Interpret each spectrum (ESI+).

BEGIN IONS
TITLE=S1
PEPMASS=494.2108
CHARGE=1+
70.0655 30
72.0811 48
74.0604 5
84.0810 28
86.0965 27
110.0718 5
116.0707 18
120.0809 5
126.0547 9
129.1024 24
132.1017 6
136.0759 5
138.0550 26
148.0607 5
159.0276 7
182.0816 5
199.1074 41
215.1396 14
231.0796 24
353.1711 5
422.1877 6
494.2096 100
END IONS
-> Low-mass fragments fit 120.0809 C8H10N+, 116.0707 C5H10NO2+, 86.0965 C5H12N+, 84.0810 C5H10N+, 74.0604 C3H8NO+, 72.0811 C4H10N+, 70.0655 C4H8N+. Formula: undetermined. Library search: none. It comes off at 28 s.

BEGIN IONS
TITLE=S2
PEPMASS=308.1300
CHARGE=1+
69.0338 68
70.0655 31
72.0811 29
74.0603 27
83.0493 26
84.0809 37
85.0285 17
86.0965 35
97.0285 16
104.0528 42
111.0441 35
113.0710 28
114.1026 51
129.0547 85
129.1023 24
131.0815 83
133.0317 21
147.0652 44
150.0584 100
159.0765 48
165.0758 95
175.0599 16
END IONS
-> Low-mass fragments fit 86.0965 C5H12N+, 85.0285 C4H5O2+, 84.0809 C5H10N+, 74.0603 C3H8NO+, 72.0811 C4H10N+, 70.0655 C4H8N+, 69.0338 C4H5O+. Formula: undetermined. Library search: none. It comes off at 27 s.

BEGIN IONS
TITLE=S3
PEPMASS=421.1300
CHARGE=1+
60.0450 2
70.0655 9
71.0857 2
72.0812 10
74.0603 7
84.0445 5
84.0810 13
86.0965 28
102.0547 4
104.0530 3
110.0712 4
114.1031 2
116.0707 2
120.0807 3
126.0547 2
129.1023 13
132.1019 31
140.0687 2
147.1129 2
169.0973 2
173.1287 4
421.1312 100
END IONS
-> Low-mass fragments fit 147.1129 C6H15N2O2+, 120.0807 C8H10N+, 116.0707 C5H10NO2+, 110.0712 C5H8N3+, 102.0547 C4H8NO2+, 86.0965 C5H12N+, 84.0810 C5H10N+, 84.0445 C4H6NO+, 74.0603 C3H8NO+, 72.0812 C4H10N+, 71.0857 C5H11+, 70.0655 C4H8N+, 60.0450 C2H6NO+. Ranked ion formulas (unconfirmed): C25H17N4O3+ (96% of fragment height). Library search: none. It comes off at 27 s.

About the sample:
Organism or sample type: Rattus norvegicus
Instrument: Q Exactive
Sample: material: feces
Study: ONR RatStudy
Tags: Sleep Deprivation
Repository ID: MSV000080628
